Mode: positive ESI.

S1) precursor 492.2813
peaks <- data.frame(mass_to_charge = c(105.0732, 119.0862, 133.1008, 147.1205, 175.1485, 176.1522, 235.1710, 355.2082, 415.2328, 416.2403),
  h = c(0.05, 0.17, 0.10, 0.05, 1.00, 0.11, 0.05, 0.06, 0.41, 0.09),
  label = c(NA, "C9H11+", NA, NA, "C13H19+", NA, NA, NA, "C21H35O8+", NA))
Annotation?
Ion C23H42NO10+, likely [M+NH4]+ of C23H38O10; structure open. Likely class: Carboxylic acids and derivatives. Estimated probability 0.86. It comes off at 5.5 min.
Chance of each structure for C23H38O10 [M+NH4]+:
0.09 (4,6,7,9-tetraacetyloxy-5-propyldecan-2-yl) acetate, CCCC(C(CC(C)OC(C)=O)OC(C)=O)C(OC(C)=O)C(CC(C)OC(C)=O)OC(C)=O
0.05 CCCC(CC(CC(CC(CC(C)OC(C)=O)OC(C)=O)OC(C)=O)OC(C)=O)OC(C)=O (in silico)
0.86 not listed

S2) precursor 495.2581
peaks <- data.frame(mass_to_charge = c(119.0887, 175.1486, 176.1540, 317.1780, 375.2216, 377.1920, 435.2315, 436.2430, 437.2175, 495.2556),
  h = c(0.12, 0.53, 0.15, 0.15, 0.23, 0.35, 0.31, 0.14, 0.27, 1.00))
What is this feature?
Ion formula probably C24H40NaO9+. This scan alone may not settle the call. It comes off at 5.4 min.

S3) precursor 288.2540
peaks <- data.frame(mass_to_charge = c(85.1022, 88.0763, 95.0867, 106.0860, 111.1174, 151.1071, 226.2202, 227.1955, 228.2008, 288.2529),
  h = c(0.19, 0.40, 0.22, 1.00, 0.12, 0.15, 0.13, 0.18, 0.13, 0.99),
  label = c("C6H13+", "C4H10NO+", "C7H11+", "C4H12NO2+", "C8H15+", NA, NA, NA, NA, "C16H34NO3+ (precursor)"))
Annotation?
Tentatively Lauryl diethanolamide, CCCCCCCCCCCC(=O)N(CCO)CCO or a related isomer (C16H33NO3, [M+H]+). Estimated probability 0.60. It comes off at 5.3 min.
Chance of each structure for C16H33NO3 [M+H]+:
0.47 Lauryl diethanolamide, CCCCCCCCCCCC(=O)N(CCO)CCO
0.03 N-[2-(2-hydroxyethoxy)ethyl]dodecanamide, CCCCCCCCCCCC(=O)NCCOCCO
0.50 not listed

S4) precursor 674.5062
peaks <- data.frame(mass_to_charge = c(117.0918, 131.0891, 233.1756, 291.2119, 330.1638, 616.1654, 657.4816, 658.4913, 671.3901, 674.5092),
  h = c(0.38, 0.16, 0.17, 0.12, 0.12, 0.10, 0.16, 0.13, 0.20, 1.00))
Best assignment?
Ion formula probably C33H72NO12+. This scan alone may not settle the call. It comes off at 5.4 min.

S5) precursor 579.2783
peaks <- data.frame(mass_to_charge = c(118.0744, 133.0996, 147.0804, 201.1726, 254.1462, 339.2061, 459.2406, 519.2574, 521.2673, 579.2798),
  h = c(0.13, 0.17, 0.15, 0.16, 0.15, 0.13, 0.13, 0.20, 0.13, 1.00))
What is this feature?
Ion formula probably C28H44NaO11+. This scan alone may not settle the call. It comes off at 5.5 min.

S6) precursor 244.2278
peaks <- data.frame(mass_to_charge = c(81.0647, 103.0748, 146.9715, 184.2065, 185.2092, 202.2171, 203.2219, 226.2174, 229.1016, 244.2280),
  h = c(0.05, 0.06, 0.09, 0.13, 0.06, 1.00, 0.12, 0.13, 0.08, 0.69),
  label = c(NA, "C5H11O2+", NA, "C12H26N+", NA, "C12H28NO+", NA, "C14H28NO+", NA, "C14H30NO2+ (precursor)"))
Best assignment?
Ion C14H30NO2+, likely [M+H]+ of C14H29NO2; structure open. This scan alone may not settle the call. Estimated probability 0.71. It comes off at 5.4 min.
Chance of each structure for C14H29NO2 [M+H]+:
0.16 N-(10-hydroxy-10-methylundecyl)acetamide, CC(=O)NCCCCCCCCCC(C)(C)O
0.07 N-(12-hydroxydodecyl)acetamide, CC(=O)NCCCCCCCCCCCCO
0.04 N-lauroylethanolamine, CCCCCCCCCCCC(=O)NCCO
0.73 not listed

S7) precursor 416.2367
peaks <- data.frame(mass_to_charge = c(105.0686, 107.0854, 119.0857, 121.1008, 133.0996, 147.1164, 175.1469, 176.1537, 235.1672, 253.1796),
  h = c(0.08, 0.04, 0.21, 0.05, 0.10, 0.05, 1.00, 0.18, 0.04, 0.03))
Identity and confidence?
Ion formula probably C23H34N3O2S+. This scan alone may not settle the call. It comes off at 5.5 min.

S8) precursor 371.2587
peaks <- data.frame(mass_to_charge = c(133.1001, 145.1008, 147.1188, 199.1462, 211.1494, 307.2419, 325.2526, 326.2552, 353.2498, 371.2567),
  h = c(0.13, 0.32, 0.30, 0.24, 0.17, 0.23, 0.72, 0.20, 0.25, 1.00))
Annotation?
Ion formula C24H35O3+; adduct and structure open. This scan alone may not settle the call. It comes off at 5.3 min.

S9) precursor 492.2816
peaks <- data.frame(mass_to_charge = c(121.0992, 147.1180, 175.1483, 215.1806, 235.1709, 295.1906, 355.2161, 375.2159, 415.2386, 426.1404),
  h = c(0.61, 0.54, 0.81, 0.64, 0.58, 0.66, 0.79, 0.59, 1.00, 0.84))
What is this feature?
Ion formula C23H42NO10+; adduct and structure open. This scan alone may not settle the call. It comes off at 5.4 min.

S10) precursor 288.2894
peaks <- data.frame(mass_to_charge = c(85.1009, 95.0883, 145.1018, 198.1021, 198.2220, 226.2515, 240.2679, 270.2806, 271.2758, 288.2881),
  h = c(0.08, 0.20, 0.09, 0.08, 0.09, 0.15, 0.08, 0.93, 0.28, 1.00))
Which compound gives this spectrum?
By mass alone: 85.1009 C6H13+. It comes off at 5.6 min.

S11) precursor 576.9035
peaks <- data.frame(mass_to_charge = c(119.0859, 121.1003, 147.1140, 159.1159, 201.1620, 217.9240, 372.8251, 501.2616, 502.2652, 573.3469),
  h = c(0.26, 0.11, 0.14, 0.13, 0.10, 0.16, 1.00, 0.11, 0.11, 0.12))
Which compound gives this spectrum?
By mass alone: 119.0859 C9H11+. It comes off at 5.6 min.

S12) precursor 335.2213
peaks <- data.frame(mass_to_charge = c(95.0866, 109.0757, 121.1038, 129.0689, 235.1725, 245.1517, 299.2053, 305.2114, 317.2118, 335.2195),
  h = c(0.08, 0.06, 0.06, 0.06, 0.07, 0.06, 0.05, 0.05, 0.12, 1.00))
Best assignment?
Mass differences fit H2O to 317.2118, CH2O to 305.2114. By mass alone: 109.0757 C6H9N2+. It comes off at 5.5 min.

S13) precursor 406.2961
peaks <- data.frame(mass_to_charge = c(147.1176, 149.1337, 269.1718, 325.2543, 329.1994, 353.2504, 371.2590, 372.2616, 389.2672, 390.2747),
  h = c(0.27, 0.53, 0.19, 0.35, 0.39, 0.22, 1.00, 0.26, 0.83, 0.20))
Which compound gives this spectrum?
Ion formula C24H40NO4+; adduct and structure open. This scan alone may not settle the call. It comes off at 5.2 min.

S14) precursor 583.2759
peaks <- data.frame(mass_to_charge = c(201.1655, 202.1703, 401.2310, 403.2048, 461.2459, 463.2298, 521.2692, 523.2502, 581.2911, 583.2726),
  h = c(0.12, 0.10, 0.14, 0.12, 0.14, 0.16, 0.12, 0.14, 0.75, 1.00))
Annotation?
Ion formula probably C29H43O12+. This scan alone may not settle the call. It comes off at 5.6 min.

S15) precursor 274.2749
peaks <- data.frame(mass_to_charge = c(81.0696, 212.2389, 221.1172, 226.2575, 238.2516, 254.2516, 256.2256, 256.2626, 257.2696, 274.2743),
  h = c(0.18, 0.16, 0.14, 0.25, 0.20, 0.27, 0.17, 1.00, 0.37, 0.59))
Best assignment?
Ion formula probably C16H36NO2+. It comes off at 5.5 min.

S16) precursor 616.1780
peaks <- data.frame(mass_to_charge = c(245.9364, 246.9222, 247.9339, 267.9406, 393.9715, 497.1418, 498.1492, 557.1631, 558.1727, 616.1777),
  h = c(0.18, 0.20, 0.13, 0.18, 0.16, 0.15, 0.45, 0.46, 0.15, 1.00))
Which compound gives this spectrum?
Not annotated. It comes off at 5.3 min.

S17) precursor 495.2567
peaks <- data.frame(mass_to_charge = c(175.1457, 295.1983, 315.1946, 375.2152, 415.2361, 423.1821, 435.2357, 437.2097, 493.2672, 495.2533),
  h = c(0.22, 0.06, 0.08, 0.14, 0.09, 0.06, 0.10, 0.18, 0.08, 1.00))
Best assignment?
Mass differences fit C2H4O2 to 435.2357, C6H12O6 to 315.1946. It comes off at 5.5 min.

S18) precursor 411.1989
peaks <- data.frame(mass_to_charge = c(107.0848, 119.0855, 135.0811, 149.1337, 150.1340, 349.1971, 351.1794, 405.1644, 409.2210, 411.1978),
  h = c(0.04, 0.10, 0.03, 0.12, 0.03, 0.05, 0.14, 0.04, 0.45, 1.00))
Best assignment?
Ion formula probably C19H32NaO8+. This scan alone may not settle the call. It comes off at 5.3 min.

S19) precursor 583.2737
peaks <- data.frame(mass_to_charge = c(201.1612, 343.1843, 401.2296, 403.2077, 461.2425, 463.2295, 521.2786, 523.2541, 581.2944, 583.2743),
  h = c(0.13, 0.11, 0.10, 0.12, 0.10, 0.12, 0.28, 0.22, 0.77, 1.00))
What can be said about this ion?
Ion formula probably C27H44NaO12+. This scan alone may not settle the call. It comes off at 5.6 min.

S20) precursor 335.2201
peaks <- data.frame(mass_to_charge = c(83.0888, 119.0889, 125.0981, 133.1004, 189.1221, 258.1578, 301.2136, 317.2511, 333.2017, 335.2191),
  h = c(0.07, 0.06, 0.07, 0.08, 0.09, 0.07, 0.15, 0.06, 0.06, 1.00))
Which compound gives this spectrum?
Ion formula probably C18H32NaO4+. This scan alone may not settle the call. It comes off at 5.4 min.

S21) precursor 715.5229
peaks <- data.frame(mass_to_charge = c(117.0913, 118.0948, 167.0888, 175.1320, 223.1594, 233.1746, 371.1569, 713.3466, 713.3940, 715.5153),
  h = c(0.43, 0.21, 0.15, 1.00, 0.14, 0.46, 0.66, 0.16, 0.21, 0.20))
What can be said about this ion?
Ion formula C36H75O13+; adduct and structure open. This scan alone may not settle the call. It comes off at 5.6 min.

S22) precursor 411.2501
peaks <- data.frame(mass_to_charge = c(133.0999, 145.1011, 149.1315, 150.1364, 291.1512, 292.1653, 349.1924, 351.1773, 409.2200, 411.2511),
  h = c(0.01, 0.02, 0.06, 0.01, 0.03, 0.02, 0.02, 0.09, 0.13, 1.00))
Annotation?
Ion formula probably C24H36NaO4+. This scan alone may not settle the call. It comes off at 5.3 min.

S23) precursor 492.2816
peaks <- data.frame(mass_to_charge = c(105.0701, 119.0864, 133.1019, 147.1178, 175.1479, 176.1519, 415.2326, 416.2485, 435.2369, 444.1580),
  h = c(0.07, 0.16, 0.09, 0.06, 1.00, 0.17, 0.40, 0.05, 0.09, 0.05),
  label = c("C8H9+", "C9H11+", NA, "C11H15+", "C13H19+", NA, "C21H35O8+", "C17H38NO10+", NA, NA))
What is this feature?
Ion C23H42NO10+, likely [M+NH4]+ of C23H38O10; structure open. Likely class: Carboxylic acids and derivatives. Estimated probability 0.83. It comes off at 5.6 min.
Chance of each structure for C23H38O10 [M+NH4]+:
0.09 (4,6,7,9-tetraacetyloxy-5-propyldecan-2-yl) acetate, CCCC(C(CC(C)OC(C)=O)OC(C)=O)C(OC(C)=O)C(CC(C)OC(C)=O)OC(C)=O
0.05 CCCC(CC(CC(CC(CC(C)OC(C)=O)OC(C)=O)OC(C)=O)OC(C)=O)OC(C)=O (in silico)
0.86 not listed

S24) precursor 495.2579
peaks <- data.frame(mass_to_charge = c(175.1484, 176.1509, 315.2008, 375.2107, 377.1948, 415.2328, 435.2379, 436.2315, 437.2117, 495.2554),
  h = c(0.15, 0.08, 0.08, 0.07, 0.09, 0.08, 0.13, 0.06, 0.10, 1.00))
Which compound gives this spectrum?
Mass differences fit C2H4O2 to 435.2379. It comes off at 5.5 min.

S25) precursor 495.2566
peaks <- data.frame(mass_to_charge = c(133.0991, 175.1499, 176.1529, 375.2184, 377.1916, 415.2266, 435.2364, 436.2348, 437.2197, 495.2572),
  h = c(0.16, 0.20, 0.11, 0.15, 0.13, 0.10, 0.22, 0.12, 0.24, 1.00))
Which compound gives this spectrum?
Ion formula probably C24H40NaO9+. It comes off at 5.4 min.

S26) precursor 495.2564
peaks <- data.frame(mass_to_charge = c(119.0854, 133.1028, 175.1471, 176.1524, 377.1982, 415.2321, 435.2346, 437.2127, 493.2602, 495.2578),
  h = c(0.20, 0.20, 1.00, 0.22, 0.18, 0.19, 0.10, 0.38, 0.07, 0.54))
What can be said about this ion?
Ion formula probably C24H40NaO9+. This scan alone may not settle the call. It comes off at 5.5 min.

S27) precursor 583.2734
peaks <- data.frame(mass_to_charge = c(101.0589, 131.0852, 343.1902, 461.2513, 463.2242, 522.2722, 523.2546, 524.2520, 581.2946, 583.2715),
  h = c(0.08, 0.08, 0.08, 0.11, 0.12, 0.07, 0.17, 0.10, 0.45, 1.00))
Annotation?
Ion formula probably C27H44NaO12+. This scan alone may not settle the call. It comes off at 5.6 min.

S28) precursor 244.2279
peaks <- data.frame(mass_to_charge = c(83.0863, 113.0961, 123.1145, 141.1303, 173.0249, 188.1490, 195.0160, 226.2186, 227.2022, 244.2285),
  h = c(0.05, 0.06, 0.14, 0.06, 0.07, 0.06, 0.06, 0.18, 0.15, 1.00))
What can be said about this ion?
Ion formula probably C14H30NO2+. It comes off at 5.4 min.

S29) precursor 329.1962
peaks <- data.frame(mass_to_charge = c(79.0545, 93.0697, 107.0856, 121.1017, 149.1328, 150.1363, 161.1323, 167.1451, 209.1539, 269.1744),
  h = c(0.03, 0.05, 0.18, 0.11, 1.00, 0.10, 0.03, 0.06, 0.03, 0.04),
  label = c(NA, "C7H9+", "C8H11+", "C9H13+", "C11H17+", NA, NA, NA, NA, "C15H25O4+"))
What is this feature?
Ion C17H29O6+, likely [M+H]+ of C17H28O6; structure open. Likely class: Carboxylic acids and derivatives. Estimated probability 0.88. It comes off at 5.3 min.

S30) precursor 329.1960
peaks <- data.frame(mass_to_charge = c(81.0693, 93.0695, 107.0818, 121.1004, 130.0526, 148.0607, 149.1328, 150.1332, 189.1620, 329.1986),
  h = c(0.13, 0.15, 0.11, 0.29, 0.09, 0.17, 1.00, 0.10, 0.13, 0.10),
  label = c("C6H9+", "C7H9+", NA, "C9H13+", NA, NA, "C11H17+", NA, NA, "C17H29O6+ (precursor)"))
Which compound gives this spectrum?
Ion C17H29O6+, likely [M+H]+ of C17H28O6; structure open. Estimated probability 0.77. It comes off at 5.3 min.
Chance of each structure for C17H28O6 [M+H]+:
0.10 2-(1-adamantylmethoxy)-6-(hydroxymethyl)oxane-3,4,5-triol, OCC1OC(OCC23CC4CC(CC(C4)C2)C3)C(O)C(O)C1O
0.06 C=C(C)C1CC=C(CCOC2OC(CO)C(O)C(O)C2O)CC1
0.84 not listed

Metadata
Species: Homo sapiens
Mass spectrometer: maXis
Study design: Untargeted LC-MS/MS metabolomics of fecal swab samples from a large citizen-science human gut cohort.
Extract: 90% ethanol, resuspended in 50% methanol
Material: feces
Clinical group: unhealthy (not otherwise specified)
Dataset: AmericanGut3K dataset
Tags: Fecal
